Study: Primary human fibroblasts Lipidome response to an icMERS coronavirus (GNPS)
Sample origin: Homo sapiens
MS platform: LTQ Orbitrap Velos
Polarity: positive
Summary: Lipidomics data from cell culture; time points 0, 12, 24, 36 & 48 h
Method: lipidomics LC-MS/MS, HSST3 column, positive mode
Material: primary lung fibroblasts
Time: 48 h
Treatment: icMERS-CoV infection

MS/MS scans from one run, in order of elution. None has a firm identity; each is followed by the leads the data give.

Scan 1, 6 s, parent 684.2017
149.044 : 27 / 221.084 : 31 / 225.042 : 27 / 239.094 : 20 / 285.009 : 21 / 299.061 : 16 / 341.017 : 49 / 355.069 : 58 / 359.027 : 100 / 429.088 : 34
Reads as siloxane background ion.

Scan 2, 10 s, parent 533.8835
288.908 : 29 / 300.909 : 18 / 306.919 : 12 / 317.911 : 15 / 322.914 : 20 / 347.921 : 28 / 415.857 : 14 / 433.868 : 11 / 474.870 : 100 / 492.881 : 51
Reads as inorganic or metal-containing ion.

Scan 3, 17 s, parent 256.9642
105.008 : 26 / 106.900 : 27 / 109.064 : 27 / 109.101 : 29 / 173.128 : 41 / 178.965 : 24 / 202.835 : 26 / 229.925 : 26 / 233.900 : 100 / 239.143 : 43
Reads as inorganic or metal-containing ion. This scan alone may not settle the call.

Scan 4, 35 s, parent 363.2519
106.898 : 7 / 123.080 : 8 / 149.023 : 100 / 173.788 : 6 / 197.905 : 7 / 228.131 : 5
[M+H]+ of C22H34O4; a weak lead is Diheptyl phthalate, CCCCCCCOC(=O)c1ccccc1C(=O)OCCCCCCC or something close to it. Class: Benzene and substituted derivatives.
Candidates for C22H34O4 [M+H]+, with the chance of each: Diheptyl phthalate, CCCCCCCOC(=O)c1ccccc1C(=O)OCCCCCCC 35%; Diisoheptyl phthalate, CC(C)CCCCOC(=O)c1ccccc1C(=O)OCCCCC(C)C 5%; other 60%

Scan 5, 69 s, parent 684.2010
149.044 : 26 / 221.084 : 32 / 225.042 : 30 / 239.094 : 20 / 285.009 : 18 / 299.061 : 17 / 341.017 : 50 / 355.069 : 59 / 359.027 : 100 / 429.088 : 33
Reads as siloxane background ion.

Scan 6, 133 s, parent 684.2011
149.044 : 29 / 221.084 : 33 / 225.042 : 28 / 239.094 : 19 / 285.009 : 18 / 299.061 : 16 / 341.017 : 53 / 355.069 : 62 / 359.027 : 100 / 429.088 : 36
Reads as siloxane background ion.

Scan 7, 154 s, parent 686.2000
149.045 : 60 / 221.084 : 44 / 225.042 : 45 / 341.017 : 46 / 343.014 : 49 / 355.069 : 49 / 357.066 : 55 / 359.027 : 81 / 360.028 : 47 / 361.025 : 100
Reads as siloxane background ion.

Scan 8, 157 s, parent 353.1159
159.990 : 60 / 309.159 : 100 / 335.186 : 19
The ion is C16H21N2O5S+. This scan alone may not settle the call. Some main peaks are unassigned, so the spectrum may be mixed.

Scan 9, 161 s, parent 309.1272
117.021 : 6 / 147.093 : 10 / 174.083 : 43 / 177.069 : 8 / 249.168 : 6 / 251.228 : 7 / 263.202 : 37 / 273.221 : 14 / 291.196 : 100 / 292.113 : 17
The ion is C15H21N2O3S+. This scan alone may not settle the call. Some main peaks are unassigned, so the spectrum may be mixed.

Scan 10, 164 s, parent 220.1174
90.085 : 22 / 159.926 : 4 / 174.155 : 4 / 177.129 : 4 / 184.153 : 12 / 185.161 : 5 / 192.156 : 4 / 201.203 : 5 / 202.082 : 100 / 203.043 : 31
Tentative composition C9H18NO5+. This scan alone may not settle the call.

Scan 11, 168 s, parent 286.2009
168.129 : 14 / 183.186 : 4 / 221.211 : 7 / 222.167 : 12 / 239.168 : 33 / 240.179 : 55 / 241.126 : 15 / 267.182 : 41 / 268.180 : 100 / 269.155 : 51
Tentative composition C15H28NO4+. This scan alone may not settle the call. Some main peaks are unassigned, so the spectrum may be mixed.

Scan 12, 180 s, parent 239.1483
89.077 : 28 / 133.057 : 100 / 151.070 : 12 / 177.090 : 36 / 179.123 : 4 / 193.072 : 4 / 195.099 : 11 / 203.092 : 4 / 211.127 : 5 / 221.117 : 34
The ion is C10H23O6+. This scan alone may not settle the call. Some main peaks are unassigned, so the spectrum may be mixed.

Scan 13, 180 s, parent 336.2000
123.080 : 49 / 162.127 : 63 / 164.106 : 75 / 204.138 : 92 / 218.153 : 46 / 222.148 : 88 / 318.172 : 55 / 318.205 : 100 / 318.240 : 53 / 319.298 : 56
Tentative composition C15H30NO7+. The call may need more than this one scan.

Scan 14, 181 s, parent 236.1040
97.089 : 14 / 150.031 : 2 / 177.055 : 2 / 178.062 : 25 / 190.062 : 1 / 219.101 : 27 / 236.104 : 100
Ranked ion formulas (unconfirmed): C9H19NO4P+, score 0.20; C14H15NNaO+, score 0.13. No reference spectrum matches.

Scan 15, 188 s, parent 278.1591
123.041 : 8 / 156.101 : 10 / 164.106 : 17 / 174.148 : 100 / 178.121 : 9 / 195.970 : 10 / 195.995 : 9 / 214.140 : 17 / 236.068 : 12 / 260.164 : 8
Ranked ion formulas (unconfirmed): C12H24NO6+, score 0.19. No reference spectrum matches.

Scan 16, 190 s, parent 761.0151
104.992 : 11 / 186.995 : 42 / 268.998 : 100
Probably not a sample metabolite as such: salt cluster ion, C18H27O18Na10+.

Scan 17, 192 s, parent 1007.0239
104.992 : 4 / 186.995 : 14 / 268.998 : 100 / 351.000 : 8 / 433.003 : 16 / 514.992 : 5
Probably not a sample metabolite as such: salt cluster ion, C24H36O24Na13+.

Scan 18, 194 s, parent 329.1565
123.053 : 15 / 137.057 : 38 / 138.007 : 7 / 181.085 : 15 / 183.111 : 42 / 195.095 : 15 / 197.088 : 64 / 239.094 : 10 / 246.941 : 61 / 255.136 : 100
Tentative composition C14H26NaO7+. This scan alone may not settle the call. Some main peaks are unassigned, so the spectrum may be mixed.

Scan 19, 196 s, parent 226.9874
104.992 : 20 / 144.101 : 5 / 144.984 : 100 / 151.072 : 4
Probably not a sample metabolite as such: salt cluster ion, C4H7O5Na4+.

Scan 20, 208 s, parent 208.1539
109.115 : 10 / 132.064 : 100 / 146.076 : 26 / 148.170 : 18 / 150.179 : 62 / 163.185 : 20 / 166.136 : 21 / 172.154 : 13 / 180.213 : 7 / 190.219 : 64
The ion is C9H22NO4+. This scan alone may not settle the call. Some main peaks are unassigned, so the spectrum may be mixed.

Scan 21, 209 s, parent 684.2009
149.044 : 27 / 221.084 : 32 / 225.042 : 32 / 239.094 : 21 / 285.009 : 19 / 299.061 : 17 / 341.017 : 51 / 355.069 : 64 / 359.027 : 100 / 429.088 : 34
Reads as siloxane background ion.

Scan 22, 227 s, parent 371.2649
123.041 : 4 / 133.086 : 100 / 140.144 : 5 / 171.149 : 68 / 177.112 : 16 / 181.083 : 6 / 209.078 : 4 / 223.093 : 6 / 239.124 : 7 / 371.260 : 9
Ranked ion formulas (unconfirmed): C18H35N4O4+, score 0.08. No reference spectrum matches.

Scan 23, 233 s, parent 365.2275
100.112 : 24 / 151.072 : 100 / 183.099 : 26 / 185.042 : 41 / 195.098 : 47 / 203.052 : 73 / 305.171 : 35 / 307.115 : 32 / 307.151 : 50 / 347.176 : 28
Fragments with one fitting formula: 100.112 C6H14N+. No formula scored well. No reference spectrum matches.

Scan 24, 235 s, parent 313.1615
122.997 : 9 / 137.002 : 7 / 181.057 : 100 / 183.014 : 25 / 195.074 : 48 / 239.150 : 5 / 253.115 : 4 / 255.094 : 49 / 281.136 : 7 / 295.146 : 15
Tentative composition C14H26NaO6+. This scan alone may not settle the call. Some main peaks are unassigned, so the spectrum may be mixed.

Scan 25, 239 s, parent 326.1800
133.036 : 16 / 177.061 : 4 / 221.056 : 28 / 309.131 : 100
The ion is C13H28NO8+. This scan alone may not settle the call. Some main peaks are unassigned, so the spectrum may be mixed.

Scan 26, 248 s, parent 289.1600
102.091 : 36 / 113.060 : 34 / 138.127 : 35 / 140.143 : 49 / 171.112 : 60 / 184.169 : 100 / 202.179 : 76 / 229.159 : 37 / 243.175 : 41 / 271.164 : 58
No formula scored well. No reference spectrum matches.

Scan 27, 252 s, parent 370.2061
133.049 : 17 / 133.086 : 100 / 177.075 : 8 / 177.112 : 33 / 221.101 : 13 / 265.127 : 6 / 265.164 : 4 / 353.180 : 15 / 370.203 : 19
Neutral losses: NH3 to 353.180. Ranked ion formulas (unconfirmed): C15H32NO9+, score 0.89. The first would be C15H28O9 as [M+NH4]+. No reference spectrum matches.

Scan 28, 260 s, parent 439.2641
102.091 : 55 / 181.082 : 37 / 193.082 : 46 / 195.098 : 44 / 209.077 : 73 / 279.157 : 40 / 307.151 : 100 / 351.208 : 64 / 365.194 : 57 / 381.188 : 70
No formula scored well. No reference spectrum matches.

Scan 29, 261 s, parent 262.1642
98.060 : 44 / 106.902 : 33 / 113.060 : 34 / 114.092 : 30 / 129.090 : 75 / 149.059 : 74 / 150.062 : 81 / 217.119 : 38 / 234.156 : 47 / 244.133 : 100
Fragments with one fitting formula: 114.092 C6H12NO+, 113.060 C6H9O2+, 98.060 C5H8NO+. No formula scored well. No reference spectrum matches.

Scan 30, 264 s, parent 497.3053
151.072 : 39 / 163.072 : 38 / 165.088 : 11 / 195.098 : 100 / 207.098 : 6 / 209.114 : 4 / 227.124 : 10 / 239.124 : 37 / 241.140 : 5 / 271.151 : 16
Ranked ion formulas (unconfirmed): C25H46NaO8+, score 0.22. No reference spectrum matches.

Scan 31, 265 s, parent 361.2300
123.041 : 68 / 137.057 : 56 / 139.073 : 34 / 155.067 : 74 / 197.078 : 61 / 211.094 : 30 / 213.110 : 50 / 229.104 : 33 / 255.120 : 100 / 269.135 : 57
No formula scored well. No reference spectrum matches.

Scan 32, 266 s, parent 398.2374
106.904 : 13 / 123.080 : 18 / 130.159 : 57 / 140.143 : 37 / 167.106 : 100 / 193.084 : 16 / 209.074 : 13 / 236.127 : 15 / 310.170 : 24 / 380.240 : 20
Tentative composition C17H36NO9+. Another ion of the same compound would help confirm this.

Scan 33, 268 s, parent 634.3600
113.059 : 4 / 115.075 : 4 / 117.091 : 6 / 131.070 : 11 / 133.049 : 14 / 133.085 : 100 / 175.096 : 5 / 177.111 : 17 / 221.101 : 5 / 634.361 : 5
C27H56NO15+; most likely C27H52O15 as [M+NH4]+. No structure assigned.
Candidates for C27H52O15 [M+NH4]+, with the chance of each: C=COCCOCCOCCOCCOCCOCCOCCOCCOCCOCCOCCOCCOC(=O)O (in silico) 9%; CC(=O)OCCOCCOCCOCCOCCOCCOCCOCCOCCOCCOCCOCCC(=O)O 3%; C=COC(=O)OCCOCCOCCOCCOCCOCCOCCOCCOCCOCCOCCOCCO (in silico) 3%; other 85%

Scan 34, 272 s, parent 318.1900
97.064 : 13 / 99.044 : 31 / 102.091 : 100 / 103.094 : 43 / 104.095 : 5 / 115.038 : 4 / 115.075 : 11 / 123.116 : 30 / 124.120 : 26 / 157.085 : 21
Tentative composition C15H28NO6+.
